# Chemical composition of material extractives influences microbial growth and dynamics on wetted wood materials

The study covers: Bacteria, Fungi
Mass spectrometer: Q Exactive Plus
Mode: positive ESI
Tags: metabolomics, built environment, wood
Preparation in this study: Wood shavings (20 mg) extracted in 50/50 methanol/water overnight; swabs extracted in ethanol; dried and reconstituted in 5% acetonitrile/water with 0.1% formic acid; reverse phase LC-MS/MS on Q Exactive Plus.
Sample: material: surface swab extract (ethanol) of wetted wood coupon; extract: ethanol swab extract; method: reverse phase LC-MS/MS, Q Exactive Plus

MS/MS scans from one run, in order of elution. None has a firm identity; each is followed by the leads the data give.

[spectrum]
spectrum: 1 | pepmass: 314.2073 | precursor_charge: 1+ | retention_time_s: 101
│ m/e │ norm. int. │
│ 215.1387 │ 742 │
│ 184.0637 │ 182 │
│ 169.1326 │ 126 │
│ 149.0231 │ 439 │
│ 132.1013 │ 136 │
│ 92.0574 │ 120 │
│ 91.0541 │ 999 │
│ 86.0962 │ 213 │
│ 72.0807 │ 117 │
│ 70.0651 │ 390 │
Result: By mass alone: 91.0541 C7H7+, 86.0962 C5H12N+, 72.0807 C4H10N+, 70.0651 C4H8N+. Possible markers: 91.0541 (benzyl or tropylium), 86.0962 (leucine or isoleucine immonium), 70.0651 (proline immonium).

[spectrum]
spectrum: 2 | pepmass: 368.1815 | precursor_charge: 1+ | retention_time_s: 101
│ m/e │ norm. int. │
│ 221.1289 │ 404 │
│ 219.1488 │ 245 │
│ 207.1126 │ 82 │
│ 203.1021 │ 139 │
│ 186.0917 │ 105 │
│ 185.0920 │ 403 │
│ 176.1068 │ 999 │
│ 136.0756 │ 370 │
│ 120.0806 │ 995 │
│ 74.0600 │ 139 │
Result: By mass alone: 120.0806 C8H10N+, 74.0600 C3H8NO+. Possible markers: 120.0806 (phenylalanine immonium).

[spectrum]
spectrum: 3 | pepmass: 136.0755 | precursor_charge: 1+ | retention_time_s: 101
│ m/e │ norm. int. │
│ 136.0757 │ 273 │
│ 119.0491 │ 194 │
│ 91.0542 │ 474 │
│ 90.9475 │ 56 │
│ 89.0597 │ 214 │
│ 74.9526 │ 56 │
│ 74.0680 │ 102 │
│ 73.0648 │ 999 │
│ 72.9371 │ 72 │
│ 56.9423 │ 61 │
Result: By mass alone: 91.0542 C7H7+. Possible markers: 91.0542 (benzyl or tropylium). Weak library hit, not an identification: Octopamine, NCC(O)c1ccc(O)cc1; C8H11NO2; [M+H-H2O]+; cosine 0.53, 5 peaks.

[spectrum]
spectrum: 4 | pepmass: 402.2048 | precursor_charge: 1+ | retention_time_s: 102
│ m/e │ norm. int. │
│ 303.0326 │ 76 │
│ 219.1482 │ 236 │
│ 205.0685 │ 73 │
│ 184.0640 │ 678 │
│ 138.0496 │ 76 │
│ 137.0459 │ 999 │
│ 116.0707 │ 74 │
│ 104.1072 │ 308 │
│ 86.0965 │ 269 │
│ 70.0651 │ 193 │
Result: By mass alone: 116.0707 C5H10NO2+, 104.1072 C5H14NO+, 86.0965 C5H12N+, 70.0651 C4H8N+. Possible markers: 104.1072 (choline), 86.0965 (leucine or isoleucine immonium), 70.0651 (proline immonium).

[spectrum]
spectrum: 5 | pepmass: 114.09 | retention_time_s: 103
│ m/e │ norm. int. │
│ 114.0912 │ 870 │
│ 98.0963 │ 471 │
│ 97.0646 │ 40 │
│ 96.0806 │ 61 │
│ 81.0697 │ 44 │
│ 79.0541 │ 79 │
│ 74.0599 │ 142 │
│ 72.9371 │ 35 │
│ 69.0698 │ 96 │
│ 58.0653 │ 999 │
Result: By mass alone: 98.0963 C6H12N+, 96.0806 C6H10N+, 74.0599 C3H8NO+, 69.0698 C5H9+, 58.0653 C3H8N+.

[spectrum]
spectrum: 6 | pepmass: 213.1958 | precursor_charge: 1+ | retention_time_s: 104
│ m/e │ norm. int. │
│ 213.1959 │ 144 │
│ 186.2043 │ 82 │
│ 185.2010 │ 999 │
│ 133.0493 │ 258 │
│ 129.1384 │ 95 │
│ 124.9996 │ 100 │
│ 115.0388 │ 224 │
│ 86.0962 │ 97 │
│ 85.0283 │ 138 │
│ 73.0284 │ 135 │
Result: By mass alone: 129.1384 C7H17N2+, 86.0962 C5H12N+.

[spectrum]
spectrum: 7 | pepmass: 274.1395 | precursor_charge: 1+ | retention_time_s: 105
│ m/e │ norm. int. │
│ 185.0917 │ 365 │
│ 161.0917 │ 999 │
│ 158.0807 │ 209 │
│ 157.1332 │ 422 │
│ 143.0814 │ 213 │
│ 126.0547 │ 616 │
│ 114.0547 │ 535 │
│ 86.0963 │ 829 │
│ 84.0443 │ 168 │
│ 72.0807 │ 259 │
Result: By mass alone: 114.0547 C5H8NO2+, 86.0963 C5H12N+, 84.0443 C4H6NO+, 72.0807 C4H10N+. Possible markers: 86.0963 (leucine or isoleucine immonium), 84.0443 (glutamate or glutamine fragment).

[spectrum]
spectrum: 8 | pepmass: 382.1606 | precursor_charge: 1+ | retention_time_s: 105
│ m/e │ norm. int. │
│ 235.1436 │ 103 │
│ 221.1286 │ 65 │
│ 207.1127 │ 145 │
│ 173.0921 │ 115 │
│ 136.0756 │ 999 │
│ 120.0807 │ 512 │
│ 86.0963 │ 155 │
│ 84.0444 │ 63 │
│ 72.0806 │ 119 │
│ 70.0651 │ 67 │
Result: By mass alone: 120.0807 C8H10N+, 86.0963 C5H12N+, 84.0444 C4H6NO+, 72.0806 C4H10N+, 70.0651 C4H8N+. Possible markers: 120.0807 (phenylalanine immonium), 86.0963 (leucine or isoleucine immonium).

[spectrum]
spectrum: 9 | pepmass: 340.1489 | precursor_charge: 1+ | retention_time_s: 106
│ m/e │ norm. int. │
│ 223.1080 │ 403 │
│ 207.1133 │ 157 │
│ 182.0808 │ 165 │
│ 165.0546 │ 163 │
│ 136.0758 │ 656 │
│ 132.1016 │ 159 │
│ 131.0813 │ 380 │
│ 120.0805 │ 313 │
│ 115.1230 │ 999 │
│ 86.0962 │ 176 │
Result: By mass alone: 120.0805 C8H10N+, 115.1230 C6H15N2+, 86.0962 C5H12N+. Possible markers: 120.0805 (phenylalanine immonium), 86.0962 (leucine or isoleucine immonium).

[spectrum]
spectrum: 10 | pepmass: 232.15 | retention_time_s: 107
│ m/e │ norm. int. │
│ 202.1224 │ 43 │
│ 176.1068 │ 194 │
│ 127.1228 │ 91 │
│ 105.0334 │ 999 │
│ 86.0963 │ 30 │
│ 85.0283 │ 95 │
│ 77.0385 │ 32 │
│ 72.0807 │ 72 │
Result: No confident match or formula.

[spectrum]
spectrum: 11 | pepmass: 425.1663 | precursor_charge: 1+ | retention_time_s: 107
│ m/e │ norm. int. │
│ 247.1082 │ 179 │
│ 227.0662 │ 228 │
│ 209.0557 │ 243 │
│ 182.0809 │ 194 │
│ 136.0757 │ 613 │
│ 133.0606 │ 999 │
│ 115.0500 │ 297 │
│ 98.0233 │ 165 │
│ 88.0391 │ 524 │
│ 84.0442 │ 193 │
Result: By mass alone: 98.0233 C4H4NO2+, 88.0391 C3H6NO2+, 84.0442 C4H6NO+. Possible markers: 84.0442 (glutamate or glutamine fragment).

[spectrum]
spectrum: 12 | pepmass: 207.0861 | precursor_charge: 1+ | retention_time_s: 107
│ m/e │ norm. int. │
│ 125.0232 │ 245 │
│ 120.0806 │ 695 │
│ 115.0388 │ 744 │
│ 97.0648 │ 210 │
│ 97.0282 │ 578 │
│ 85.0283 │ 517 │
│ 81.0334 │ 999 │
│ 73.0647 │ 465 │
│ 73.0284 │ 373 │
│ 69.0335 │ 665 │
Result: By mass alone: 115.0388 C5H7O3+, 85.0283 C4H5O2+, 73.0284 C3H5O2+.

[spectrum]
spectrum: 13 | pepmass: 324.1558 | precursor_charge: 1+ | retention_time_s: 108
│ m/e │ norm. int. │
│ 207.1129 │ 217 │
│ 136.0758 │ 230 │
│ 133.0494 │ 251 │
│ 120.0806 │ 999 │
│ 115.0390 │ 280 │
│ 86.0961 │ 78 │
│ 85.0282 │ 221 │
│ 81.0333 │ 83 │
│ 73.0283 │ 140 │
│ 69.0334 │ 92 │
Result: By mass alone: 120.0806 C8H10N+, 115.0390 C5H7O3+, 86.0961 C5H12N+, 85.0282 C4H5O2+, 73.0283 C3H5O2+. Possible markers: 120.0806 (phenylalanine immonium).

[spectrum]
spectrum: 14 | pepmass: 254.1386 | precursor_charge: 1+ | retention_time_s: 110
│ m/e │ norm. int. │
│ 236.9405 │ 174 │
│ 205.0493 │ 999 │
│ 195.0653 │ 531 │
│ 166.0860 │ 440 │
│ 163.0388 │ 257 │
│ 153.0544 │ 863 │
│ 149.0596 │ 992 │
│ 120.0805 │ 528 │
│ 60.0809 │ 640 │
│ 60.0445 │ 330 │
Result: By mass alone: 120.0805 C8H10N+, 60.0809 C3H10N+, 60.0445 C2H6NO+. Possible markers: 120.0805 (phenylalanine immonium).

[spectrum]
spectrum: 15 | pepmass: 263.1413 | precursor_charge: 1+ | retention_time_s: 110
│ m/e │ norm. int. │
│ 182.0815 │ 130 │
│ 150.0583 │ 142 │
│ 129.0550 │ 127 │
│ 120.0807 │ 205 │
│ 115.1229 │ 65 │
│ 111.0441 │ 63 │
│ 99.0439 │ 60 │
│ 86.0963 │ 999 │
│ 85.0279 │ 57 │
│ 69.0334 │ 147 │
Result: By mass alone: 115.1229 C6H15N2+, 86.0963 C5H12N+, 85.0279 C4H5O2+. Possible markers: 86.0963 (leucine or isoleucine immonium). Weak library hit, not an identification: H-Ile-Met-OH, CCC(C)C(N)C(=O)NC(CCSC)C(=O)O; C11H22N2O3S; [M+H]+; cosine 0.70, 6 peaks.

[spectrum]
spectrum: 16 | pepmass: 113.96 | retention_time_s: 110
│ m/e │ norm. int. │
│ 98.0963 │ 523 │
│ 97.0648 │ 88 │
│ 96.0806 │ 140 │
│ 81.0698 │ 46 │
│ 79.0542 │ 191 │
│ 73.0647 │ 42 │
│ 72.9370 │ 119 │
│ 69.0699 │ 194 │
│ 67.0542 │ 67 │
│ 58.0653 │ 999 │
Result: No annotation.

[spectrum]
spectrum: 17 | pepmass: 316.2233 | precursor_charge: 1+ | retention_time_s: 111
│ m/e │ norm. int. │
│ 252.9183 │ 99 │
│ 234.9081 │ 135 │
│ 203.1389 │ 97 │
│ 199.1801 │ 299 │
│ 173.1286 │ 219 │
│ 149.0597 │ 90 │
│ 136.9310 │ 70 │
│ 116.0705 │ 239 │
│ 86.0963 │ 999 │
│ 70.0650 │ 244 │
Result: By mass alone: 116.0705 C5H10NO2+, 86.0963 C5H12N+, 70.0650 C4H8N+. Possible markers: 86.0963 (leucine or isoleucine immonium), 70.0650 (proline immonium).

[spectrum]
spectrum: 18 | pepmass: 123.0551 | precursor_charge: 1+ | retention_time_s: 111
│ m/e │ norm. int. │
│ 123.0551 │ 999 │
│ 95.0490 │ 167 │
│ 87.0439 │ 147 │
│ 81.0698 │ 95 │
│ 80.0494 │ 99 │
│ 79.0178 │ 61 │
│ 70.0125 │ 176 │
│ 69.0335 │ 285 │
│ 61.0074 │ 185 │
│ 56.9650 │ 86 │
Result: By mass alone: 80.0494 C5H6N+, 79.0178 C5H3O+.

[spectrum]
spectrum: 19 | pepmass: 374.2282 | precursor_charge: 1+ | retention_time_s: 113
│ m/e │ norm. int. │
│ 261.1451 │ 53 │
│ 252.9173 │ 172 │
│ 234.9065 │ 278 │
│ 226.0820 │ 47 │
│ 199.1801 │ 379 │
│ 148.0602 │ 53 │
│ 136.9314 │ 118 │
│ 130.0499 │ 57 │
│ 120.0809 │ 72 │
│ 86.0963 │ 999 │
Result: By mass alone: 130.0499 C5H8NO3+, 120.0809 C8H10N+, 86.0963 C5H12N+. Possible markers: 86.0963 (leucine or isoleucine immonium).

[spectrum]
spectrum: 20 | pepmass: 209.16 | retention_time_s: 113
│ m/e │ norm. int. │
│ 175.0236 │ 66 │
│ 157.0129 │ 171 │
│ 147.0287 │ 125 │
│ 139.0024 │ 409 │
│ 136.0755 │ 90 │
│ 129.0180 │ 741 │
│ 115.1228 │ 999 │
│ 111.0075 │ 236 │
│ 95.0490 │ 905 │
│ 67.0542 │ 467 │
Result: No annotation.

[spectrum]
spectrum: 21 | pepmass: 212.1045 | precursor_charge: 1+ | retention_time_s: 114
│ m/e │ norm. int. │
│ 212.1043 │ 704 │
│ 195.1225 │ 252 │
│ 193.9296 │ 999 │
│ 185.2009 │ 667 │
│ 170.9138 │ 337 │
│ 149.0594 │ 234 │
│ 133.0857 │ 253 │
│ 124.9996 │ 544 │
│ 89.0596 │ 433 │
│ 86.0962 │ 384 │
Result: By mass alone: 89.0596 C4H9O2+, 86.0962 C5H12N+. Possible markers: 89.0596 (polyethylene glycol unit).

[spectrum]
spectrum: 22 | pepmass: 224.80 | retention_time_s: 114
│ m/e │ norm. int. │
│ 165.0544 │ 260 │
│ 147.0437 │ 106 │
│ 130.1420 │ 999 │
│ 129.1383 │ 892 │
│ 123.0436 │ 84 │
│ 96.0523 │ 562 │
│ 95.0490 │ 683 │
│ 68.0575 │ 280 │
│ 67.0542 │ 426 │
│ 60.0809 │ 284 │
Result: No annotation.

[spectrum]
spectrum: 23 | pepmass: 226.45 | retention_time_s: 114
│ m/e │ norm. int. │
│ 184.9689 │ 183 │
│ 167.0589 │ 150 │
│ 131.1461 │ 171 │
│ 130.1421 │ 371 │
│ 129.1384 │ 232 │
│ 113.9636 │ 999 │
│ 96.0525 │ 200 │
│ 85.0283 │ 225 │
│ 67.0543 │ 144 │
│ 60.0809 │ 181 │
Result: No confident match or formula.

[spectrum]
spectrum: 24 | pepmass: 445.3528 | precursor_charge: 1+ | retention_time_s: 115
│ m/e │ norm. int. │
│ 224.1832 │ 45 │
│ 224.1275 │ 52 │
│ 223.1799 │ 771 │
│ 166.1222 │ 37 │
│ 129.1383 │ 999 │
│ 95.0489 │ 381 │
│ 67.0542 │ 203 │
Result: Possibly a dimer of the ion at 223.1799. By mass alone: 129.1383 C7H17N2+, 67.0542 C5H7+.

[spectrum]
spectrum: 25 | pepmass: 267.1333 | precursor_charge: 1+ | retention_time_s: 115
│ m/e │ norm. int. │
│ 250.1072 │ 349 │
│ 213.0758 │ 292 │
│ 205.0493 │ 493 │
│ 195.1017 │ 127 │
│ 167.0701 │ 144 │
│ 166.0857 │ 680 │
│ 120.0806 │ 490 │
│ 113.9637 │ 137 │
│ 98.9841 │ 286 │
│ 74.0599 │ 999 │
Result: By mass alone: 120.0806 C8H10N+, 74.0599 C3H8NO+. Possible markers: 120.0806 (phenylalanine immonium). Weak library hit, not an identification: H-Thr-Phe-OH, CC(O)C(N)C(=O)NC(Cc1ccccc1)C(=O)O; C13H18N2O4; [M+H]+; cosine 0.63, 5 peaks.

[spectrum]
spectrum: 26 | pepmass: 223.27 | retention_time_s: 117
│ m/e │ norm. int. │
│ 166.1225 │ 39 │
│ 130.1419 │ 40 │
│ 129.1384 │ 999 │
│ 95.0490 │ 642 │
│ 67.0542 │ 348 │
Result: Unknown.

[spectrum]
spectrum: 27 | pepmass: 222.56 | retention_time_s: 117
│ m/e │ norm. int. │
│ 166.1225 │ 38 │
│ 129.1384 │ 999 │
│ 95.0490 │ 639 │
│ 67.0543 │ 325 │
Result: Unknown.

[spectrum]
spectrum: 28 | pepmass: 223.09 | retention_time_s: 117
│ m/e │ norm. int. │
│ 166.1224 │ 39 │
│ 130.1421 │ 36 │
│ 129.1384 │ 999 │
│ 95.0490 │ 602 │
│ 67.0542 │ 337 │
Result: By mass alone: 67.0542 C5H7+.

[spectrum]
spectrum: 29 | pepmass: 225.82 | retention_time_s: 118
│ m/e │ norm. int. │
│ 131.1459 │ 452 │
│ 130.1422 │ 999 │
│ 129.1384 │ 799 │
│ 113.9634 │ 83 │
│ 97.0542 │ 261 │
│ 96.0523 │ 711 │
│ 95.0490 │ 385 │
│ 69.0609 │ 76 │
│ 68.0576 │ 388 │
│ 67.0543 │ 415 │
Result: No annotation.

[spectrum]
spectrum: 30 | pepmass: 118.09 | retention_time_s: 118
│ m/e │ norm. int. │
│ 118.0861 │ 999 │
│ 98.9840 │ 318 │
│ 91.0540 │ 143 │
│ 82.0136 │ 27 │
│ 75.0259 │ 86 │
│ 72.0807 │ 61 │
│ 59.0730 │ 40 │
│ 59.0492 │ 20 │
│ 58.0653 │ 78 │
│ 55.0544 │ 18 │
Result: Unassigned.

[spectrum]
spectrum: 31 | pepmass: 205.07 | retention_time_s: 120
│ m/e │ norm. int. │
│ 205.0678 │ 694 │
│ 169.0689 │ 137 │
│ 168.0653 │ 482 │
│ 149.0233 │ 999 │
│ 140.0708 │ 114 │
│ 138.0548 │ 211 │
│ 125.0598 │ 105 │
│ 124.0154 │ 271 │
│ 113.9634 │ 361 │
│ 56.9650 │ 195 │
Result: Unassigned.

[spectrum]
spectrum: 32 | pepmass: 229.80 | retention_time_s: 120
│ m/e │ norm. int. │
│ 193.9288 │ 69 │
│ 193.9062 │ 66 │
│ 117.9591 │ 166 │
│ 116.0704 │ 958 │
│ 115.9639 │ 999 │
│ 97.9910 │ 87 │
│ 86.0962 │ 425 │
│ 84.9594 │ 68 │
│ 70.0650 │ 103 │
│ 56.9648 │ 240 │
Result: Unknown.

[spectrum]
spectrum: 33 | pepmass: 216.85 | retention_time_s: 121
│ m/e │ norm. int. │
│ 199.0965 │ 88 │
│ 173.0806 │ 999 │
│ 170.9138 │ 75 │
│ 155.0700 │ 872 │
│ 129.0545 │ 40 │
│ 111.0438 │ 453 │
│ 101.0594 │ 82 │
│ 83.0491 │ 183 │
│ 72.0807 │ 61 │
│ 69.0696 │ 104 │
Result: Unassigned.

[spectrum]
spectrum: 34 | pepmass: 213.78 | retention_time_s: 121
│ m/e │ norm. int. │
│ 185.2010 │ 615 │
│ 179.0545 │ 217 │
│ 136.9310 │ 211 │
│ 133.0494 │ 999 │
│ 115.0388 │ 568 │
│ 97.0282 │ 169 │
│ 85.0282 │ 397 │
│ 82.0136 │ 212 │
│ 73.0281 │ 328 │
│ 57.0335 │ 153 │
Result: Unknown.
